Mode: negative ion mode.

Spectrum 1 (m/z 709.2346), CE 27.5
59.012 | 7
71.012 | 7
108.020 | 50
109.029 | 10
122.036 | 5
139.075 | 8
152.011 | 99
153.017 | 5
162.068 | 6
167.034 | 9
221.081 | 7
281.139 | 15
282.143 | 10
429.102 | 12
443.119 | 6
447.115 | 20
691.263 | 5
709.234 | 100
Low-mass fragments fit 122.036 C5H4N3O-, 108.020 C4H2N3O-.

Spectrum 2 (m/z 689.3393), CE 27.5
59.013 | 6
71.013 | 33
78.958 | 36
83.049 | 7
96.969 | 5
109.065 | 6
152.995 | 22
163.112 | 9 [C11H15O-]
171.102 | 29 [C9H15O3-]
201.113 | 15 [C10H17O4-]
207.102 | 12 [C12H15O3-]
209.118 | 100 [C12H17O3-]
225.113 | 24 [C12H17O4-]
227.129 | 11 [C12H19O4-]
253.093 | 10 [C9H17O8-]
293.213 | 5 [C18H29O3-]
363.121 | 7
657.339 | 14
Ion formula probably C33H53O15-. Confidence 0.59.

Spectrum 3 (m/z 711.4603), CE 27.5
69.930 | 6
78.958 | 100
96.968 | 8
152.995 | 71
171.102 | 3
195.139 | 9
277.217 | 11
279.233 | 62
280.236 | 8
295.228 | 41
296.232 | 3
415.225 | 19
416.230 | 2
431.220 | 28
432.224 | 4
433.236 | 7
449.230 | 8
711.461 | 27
The ion is C39H68O9P-.

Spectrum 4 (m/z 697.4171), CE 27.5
59.012 | 5
71.012 | 5
89.023 | 3
101.023 | 4
113.023 | 2
125.096 | 4
127.112 | 5 [C8H15O-]
161.044 | 2
165.091 | 2
171.101 | 2
201.113 | 100 [C10H17O4-]
202.116 | 4
235.082 | 7 [C9H15O7-]
253.093 | 17 [C9H17O8-]
277.217 | 71 [C18H29O2-]
278.220 | 5
443.315 | 2
Ion formula probably C37H61O12-. Confidence 0.81.

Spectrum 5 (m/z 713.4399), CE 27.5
78.958 | 16
110.984 | 12
111.080 | 7
127.139 | 5
167.011 | 16 [C4H8O5P-]
191.997 | 5
197.118 | 26 [C11H17O3-]
211.135 | 5 [C12H19O3-]
253.217 | 31 [C16H29O2-]
255.231 | 6
263.202 | 6 [C17H27O2-]
289.180 | 9 [C18H25O3-]
291.197 | 6 [C18H27O3-]
309.208 | 17 [C18H29O4-]
406.491 | 5
477.226 | 100 [C22H38O9P-]
478.228 | 9
713.437 | 8 [precursor]
C38H66O10P-; most likely C38H67O10P as [M-H]-. No structure assigned. Likely class: Glycerophospholipids. Confidence 0.76.

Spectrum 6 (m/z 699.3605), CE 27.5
59.013 | 20
71.012 | 3
89.023 | 3
101.023 | 3
171.102 | 5
183.138 | 6 [C11H19O2-]
209.083 | 4 [C11H13O4-]
209.118 | 98 [C12H17O3-]
210.121 | 4
211.133 | 100 [C12H19O3-]
212.137 | 6
235.082 | 6 [C9H15O7-]
253.093 | 6 [C9H17O8-]
445.207 | 2
447.224 | 6 [C21H35O10-]
Ion formula probably C35H55O14-. Confidence 0.51.

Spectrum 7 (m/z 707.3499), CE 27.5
59.013 | 23
71.013 | 21
89.023 | 16
101.023 | 13
111.080 | 12
113.023 | 7
119.034 | 5 [C4H7O4-]
125.023 | 8
169.123 | 4 [C10H17O2-]
183.138 | 8 [C11H19O2-]
197.118 | 52 [C11H17O3-]
211.134 | 9 [C12H19O3-]
235.082 | 5 [C9H15O7-]
291.196 | 15 [C18H27O3-]
309.207 | 100 [C18H29O4-]
310.211 | 10
397.135 | 14 [C15H25O12-]
415.146 | 32 [C15H27O13-]
Ion formula probably C33H55O16-. Confidence 0.68.

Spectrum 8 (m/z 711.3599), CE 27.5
59.013 | 27
71.012 | 3
89.023 | 3
101.023 | 2
125.024 | 3
179.143 | 3
195.138 | 7 [C12H19O2-]
205.123 | 8 [C13H17O2-]
209.118 | 100 [C12H17O3-]
210.121 | 6
223.134 | 87 [C13H19O3-]
224.137 | 4
235.083 | 7 [C9H15O7-]
253.092 | 10 [C9H17O8-]
441.208 | 3
445.211 | 2
459.223 | 9 [C22H35O10-]
651.344 | 2
Ion formula probably C36H55O14-. Confidence 0.65.

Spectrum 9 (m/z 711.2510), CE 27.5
57.033 | 6
59.013 | 100
71.013 | 7
85.028 | 4
101.023 | 6
113.023 | 5
119.085 | 5
135.080 | 4
137.096 | 23
161.096 | 8
179.107 | 11 [C11H15O2-]
181.086 | 37 [C10H13O3-]
197.118 | 43 [C11H17O3-]
223.097 | 17 [C12H15O4-]
241.108 | 34 [C12H17O5-]
443.155 | 16 [C20H27O11-]
667.260 | 84 [C32H43O15- (loss of CO2)]
668.263 | 13
The ion is C33H43O17-. Confidence 0.92.

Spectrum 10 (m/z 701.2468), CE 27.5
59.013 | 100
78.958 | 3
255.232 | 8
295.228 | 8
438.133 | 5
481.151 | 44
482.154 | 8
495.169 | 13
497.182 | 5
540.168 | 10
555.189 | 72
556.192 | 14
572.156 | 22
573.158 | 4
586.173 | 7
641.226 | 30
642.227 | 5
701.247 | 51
Candidate ion formulas, none certain: C34H39F2N4O8S-, score 0.81. Top candidate: [M-H]- of C34H40F2N4O8S. If C34H39F2N4O8S-: main product ions: 641.226 C32H35F2N4O6S-, 586.173 C30H30F2NO7S-, 540.168 C29H28F2NO5S-, 438.133 C19H21FN3O8-. Mass differences fit C2H4O2 to 641.226, C6H10O4 to 555.189.

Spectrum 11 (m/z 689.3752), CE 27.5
59.013 | 8
71.013 | 8
101.023 | 5
165.128 | 9 [C11H17O-]
171.102 | 4
183.138 | 98 [C11H19O2-]
184.142 | 5
209.118 | 11 [C12H17O3-]
211.133 | 100 [C12H19O3-]
212.137 | 6
215.128 | 4
227.128 | 7 [C12H19O4-]
235.081 | 4
253.093 | 6 [C9H17O8-]
463.219 | 5 [C21H35O11-]
657.349 | 81 [C33H53O13- (loss of CH4O)]
658.351 | 14
689.374 | 5 [precursor]
C34H57O14-; most likely C34H58O14 as [M-H]-. No structure assigned. Confidence 0.89.

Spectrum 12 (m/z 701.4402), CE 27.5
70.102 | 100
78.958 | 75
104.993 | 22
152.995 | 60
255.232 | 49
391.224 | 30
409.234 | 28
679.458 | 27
Ion formula probably C37H66O10P-.

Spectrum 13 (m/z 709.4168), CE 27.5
59.012 | 5
71.013 | 4
89.023 | 2
101.023 | 2
169.123 | 6 [C10H17O2-]
195.138 | 5 [C12H19O2-]
197.118 | 100 [C11H17O3-]
198.121 | 5
223.133 | 4
235.082 | 3
253.093 | 14 [C9H17O8-]
275.202 | 5 [C18H27O2-]
293.212 | 60 [C18H29O3-]
294.216 | 5
433.207 | 3
Ion formula probably C38H61O12-. Confidence 0.68.

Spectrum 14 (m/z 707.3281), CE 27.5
57.033 | 4
59.013 | 4
83.049 | 5
87.008 | 4
96.959 | 5
121.065 | 3
123.080 | 14
125.024 | 4
171.117 | 15 [C13H15-]
189.128 | 6
201.128 | 5 [C14H17O-]
207.139 | 3
211.024 | 5 [C9H7O6-]
237.149 | 24 [C14H21O3-]
271.046 | 8 [C11H11O8-]
281.139 | 100 [C15H21O5-]
282.143 | 7
555.170 | 7
Ion formula probably C36H51O14-. Confidence 0.82.

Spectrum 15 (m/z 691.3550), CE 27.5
59.013 | 3
71.012 | 3
83.049 | 4
101.023 | 2
147.044 | 2
163.112 | 3
201.113 | 24 [C10H17O4-]
209.118 | 100 [C12H17O3-]
210.121 | 6
227.128 | 14 [C12H19O4-]
235.082 | 3
253.093 | 9 [C9H17O8-]
Ion formula probably C33H55O15-. Confidence 0.51.

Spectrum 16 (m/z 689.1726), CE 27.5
59.013 | 9
123.008 | 6
124.016 | 17
125.024 | 8 [C6H5O3-]
139.039 | 6 [C7H7O3-]
187.039 | 29 [C11H7O3-]
188.047 | 18 [C11H8O3-•]
191.035 | 7 [C10H7O4-]
205.050 | 7 [C11H9O4-]
215.034 | 13 [C12H7O4-]
216.042 | 17 [C12H8O4-•]
229.087 | 7 [C14H13O3-]
255.066 | 5 [C15H11O4-]
257.082 | 33 [C15H13O4-]
445.114 | 7 [C22H21O10-]
585.161 | 100 [C29H29O13- (loss of C3H4O4)]
586.164 | 14
629.152 | 20 [C30H29O15- (loss of C2H4O2)]
Ion formula probably C32H33O17-. Confidence 0.61.

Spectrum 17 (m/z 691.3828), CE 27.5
78.958 | 40
83.049 | 5
96.968 | 3
152.995 | 56
163.112 | 4
171.006 | 4
209.118 | 92 [C12H17O3-]
210.121 | 5
227.033 | 5 [C6H12O7P-]
227.128 | 17 [C12H19O4-]
245.043 | 3
253.218 | 21 [C16H29O2-]
277.218 | 4
363.121 | 9 [C15H24O8P-]
437.158 | 7 [C18H30O10P-]
455.169 | 100 [C18H32O11P-]
456.172 | 7
691.382 | 48 [precursor]
Ion formula probably C34H60O12P-.

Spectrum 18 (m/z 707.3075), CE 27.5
59.012 | 5
61.987 | 8
78.958 | 4
107.012 | 3
133.029 | 5 [C8H5O2-]
151.003 | 5
152.995 | 5
199.039 | 3
211.133 | 5
227.034 | 6 [C13H7O4-]
255.030 | 9
256.036 | 5
277.218 | 5 [C18H29O2-]
284.033 | 56 [C15H8O6-•]
285.041 | 100 [C15H9O6-]
286.044 | 6
471.161 | 3
707.306 | 69 [precursor]
C39H47O12-; most likely C39H48O12 as [M-H]-. No structure assigned. Confidence 0.84.
Ranked candidates for C39H48O12 [M-H]-: 0.18 CCC=CCC=CCC=CCCCCCCCC(=O)OCC1OC(Oc2cc(O)c3c(=O)cc(-c4ccc(O)c(O)c4)oc3c2)C(O)C(O)C1O (in silico); 0.82 other

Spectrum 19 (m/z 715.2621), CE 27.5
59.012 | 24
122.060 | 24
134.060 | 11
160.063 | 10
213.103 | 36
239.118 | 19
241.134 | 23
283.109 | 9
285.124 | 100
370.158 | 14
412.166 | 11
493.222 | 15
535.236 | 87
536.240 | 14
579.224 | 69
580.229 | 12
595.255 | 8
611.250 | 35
Candidate ion formulas, none certain: C37H39N4O11-, score 0.15. Low-mass fragments fit 160.063 C7H6N5-.

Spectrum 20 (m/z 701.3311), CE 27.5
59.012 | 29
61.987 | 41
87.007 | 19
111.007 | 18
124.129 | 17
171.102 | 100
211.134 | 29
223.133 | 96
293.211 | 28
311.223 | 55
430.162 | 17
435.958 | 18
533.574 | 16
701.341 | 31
Candidate ion formulas, none certain: C40H44F3N4O4-, score 0.57; C43H43F2N4O3-, score 0.41. If C40H44F3N4O4-: assigned ions: 311.223 C18H31O4-, 223.133 C13H19O3-, 211.134 C12H19O3-, 171.102 C9H15O3-, 111.007 C3H2F3O-, 87.007 CH2F3O-.

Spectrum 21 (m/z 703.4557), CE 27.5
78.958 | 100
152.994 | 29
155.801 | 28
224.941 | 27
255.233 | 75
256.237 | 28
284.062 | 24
Ion formula probably C37H68O10P-.

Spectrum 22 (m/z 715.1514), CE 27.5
59.013 | 36
72.992 | 4
119.049 | 4
147.044 | 77
148.047 | 3
151.003 | 11
165.055 | 68 [C9H9O3-]
178.998 | 4
207.066 | 33 [C11H11O4-]
243.029 | 9 [C13H7O5-]
255.030 | 21
271.025 | 47
272.030 | 3
300.027 | 100 [C15H8O7-•]
301.035 | 49 [C15H9O7-]
302.039 | 3
463.088 | 94 [C21H19O12-]
464.090 | 10
C33H31O18-; most likely C33H32O18 as [M-H]-. No structure assigned. Likely class: Flavonoids. Confidence 0.80.

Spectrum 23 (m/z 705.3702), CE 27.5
59.013 | 7
71.013 | 3
83.049 | 3
87.008 | 2
89.023 | 2
113.023 | 2
125.023 | 2
163.112 | 2
169.123 | 2
171.103 | 2
209.118 | 100 [C12H17O3-]
210.121 | 5
227.129 | 15 [C12H19O4-]
235.083 | 2
253.092 | 8
259.154 | 4
307.192 | 2
Ion formula probably C34H57O15-. Confidence 0.51.

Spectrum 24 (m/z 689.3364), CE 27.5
71.013 | 27
78.958 | 59
83.049 | 7
152.995 | 33
163.112 | 7 [C11H15O-]
171.102 | 26 [C9H15O3-]
201.113 | 16 [C10H17O4-]
207.102 | 10
209.118 | 100 [C12H17O3-]
211.133 | 6 [C12H19O3-]
225.113 | 18 [C12H17O4-]
227.128 | 13 [C12H19O4-]
253.093 | 8 [C9H17O8-]
293.213 | 9
363.122 | 10
395.148 | 7
429.203 | 9
657.340 | 19
Ion formula probably C33H53O15-. Confidence 0.59.

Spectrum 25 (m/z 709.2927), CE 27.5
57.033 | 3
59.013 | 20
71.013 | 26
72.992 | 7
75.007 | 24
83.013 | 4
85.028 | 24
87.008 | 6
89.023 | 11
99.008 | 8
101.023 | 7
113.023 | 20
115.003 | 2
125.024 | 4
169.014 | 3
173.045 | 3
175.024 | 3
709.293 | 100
Candidate ion formulas, none certain: C32H45N4O14-, score 0.09.

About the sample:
Source given for the study: Indigofera bungeana
MS platform: Q Exactive
Project: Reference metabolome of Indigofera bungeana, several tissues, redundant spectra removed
